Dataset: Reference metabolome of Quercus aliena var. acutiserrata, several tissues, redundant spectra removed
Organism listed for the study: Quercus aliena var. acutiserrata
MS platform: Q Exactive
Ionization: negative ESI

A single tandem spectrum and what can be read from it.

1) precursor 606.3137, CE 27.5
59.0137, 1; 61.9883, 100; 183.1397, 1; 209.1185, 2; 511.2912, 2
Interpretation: Candidate ion formulas, none certain: C28H48NO13-, score 0.44. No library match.
